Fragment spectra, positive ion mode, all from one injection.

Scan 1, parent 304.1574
strong (>30%): 56.0499 [C3H6N+] 67.0549 [C5H7+] 76.0220 [C2H6NS+] 81.0706 [C6H9+] 86.0061 [C3H4NS+] 93.0699 [C7H9+] 97.0105 [C5H5S+] 107.0857 [C8H11+ loss of C6H15NO4S] 109.1017 [C8H13+ loss of C6H13NO4S] 132.0112 [C4H6NO2S+ loss of C10H20O2] 135.0807 [C9H11O+ loss of C5H15NO3S] 151.0577 [C9H11S+ loss of C5H15NO4] 154.1234 [C9H16NO+ loss of C5H10O3S] 169.0682 [C9H13OS+ loss of C5H13NO3] 200.1634 212.1099 258.1195 258.1511 287.1301 304.1576 [C14H26NO4S+ precursor]
medium (5-30%): 58.9956 [C2H3S+] 69.0704 [C5H9+] 79.0550 [C6H7+] 86.9907 [C3H3OS+] 91.0541 [C7H7+] 95.0858 [C7H11+] 141.0726 230.1211 [C11H20NO2S+ loss of C3H6O2]
Assignment: Likely formula C14H25NO4S ([M+H]+, ion C14H26NO4S+). Class: Carboxylic acids and derivatives.
Ranked candidates for C14H25NO4S [M+H]+: CCOC(=O)CCCCCCCC1NC(C(=O)O)CS1 (in silico), p=20%; not listed, p=80%

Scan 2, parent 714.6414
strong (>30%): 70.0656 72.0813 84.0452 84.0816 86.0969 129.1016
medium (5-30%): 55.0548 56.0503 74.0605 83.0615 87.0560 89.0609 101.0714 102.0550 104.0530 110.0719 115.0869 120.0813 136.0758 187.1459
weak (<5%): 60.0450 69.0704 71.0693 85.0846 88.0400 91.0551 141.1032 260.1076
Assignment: By mass alone: 120.0813 C8H10N+, 115.0869 C5H11N2O+, 110.0719 C5H8N3+, 102.0550 C4H8NO2+, 101.0714 C4H9N2O+, 87.0560 C3H7N2O+, 86.0969 C5H12N+, 84.0816 C5H10N+, 84.0452 C4H6NO+, 74.0605 C3H8NO+, 72.0813 C4H10N+, 70.0656 C4H8N+, 56.0503 C3H6N+, 55.0548 C4H7+. Possible markers: 120.0813 (phenylalanine immonium), 110.0719 (histidine immonium), 86.0969 (leucine or isoleucine immonium).

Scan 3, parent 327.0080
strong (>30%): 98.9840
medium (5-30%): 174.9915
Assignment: Likely formula C9H18Cl3O4P ([M+H]+, ion C9H19Cl3O4P+).
Ranked candidates for C9H18Cl3O4P [M+H]+: Tris(1-chloro-2-propyl)phosphate, CC(CCl)OP(=O)(OC(C)CCl)OC(C)CCl, p=40%; Tris(2-chloropropyl) phosphate, CC(Cl)COP(=O)(OCC(C)Cl)OCC(C)Cl, p=13%; not listed, p=47%

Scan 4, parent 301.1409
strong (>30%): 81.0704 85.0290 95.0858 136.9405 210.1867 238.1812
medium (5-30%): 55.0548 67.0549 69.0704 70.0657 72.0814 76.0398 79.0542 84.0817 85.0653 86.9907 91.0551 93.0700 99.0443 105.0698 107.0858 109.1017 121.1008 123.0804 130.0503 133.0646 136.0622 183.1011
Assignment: By mass alone: 136.0622 C5H6N5+, 130.0503 C5H8NO3+, 109.1017 C8H13+, 107.0858 C8H11+, 105.0698 C8H9+, 99.0443 C5H7O2+, 95.0858 C7H11+, 93.0700 C7H9+, 91.0551 C7H7+, 85.0653 C5H9O+, 85.0290 C4H5O2+, 84.0817 C5H10N+, 81.0704 C6H9+, 79.0542 C6H7+, 76.0398 C2H6NO2+, 72.0814 C4H10N+, 70.0657 C4H8N+, 69.0704 C5H9+, 67.0549 C5H7+, 55.0548 C4H7+. Possible markers: 136.0622 (protonated adenine), 91.0551 (benzyl or tropylium), 84.0817 (lysine or pipecolate immonium).

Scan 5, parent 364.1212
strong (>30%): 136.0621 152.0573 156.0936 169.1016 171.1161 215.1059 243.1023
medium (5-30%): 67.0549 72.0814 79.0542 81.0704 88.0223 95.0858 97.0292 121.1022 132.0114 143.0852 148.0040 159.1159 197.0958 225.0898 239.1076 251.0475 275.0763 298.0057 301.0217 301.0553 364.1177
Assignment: By mass alone: 169.1016 C13H13+, 136.0621 C5H6N5+, 121.1022 C9H13+, 97.0292 C5H5O2+, 95.0858 C7H11+, 81.0704 C6H9+, 79.0542 C6H7+, 72.0814 C4H10N+, 67.0549 C5H7+. Possible markers: 136.0621 (protonated adenine).

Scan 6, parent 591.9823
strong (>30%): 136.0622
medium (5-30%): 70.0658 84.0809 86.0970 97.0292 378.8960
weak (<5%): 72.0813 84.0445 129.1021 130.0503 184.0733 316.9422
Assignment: By mass alone: 136.0622 C5H6N5+, 97.0292 C5H5O2+, 86.0970 C5H12N+, 84.0809 C5H10N+, 70.0658 C4H8N+. Possible markers: 136.0622 (protonated adenine).

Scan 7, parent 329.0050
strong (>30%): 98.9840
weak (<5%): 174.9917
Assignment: Tentative composition C9H19Cl3O4P+. What was isolated is the M+2 isotope of that ion.

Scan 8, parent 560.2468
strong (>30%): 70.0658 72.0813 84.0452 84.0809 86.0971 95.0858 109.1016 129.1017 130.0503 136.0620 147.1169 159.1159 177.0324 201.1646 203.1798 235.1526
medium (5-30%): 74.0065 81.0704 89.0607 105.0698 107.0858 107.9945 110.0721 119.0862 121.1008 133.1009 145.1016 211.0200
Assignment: By mass alone: 147.1169 C11H15+, 145.1016 C11H13+, 136.0620 C5H6N5+, 130.0503 C5H8NO3+, 119.0862 C9H11+, 110.0721 C5H8N3+, 109.1016 C8H13+, 107.0858 C8H11+, 105.0698 C8H9+, 95.0858 C7H11+, 89.0607 C4H9O2+, 86.0971 C5H12N+, 84.0809 C5H10N+, 84.0452 C4H6NO+, 81.0704 C6H9+, 72.0813 C4H10N+, 70.0658 C4H8N+. Possible markers: 136.0620 (protonated adenine), 110.0721 (histidine immonium), 89.0607 (polyethylene glycol unit).

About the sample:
Source given for the study: Rattus norvegicus
Acquired on: Thermo Q Exactive HF-X Orbitrap
Preparation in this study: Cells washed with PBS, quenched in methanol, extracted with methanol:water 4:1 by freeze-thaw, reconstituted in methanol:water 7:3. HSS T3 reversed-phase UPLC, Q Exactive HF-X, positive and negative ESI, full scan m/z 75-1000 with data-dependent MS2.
Run details: method: positive ion mode, reversed phase HSS T3; material: Rat H9C2 cell line; chromatography: Reversed phase; ACQUITY UPLC HSS T3 (100 x 2.1mm,1.8um)
Dataset: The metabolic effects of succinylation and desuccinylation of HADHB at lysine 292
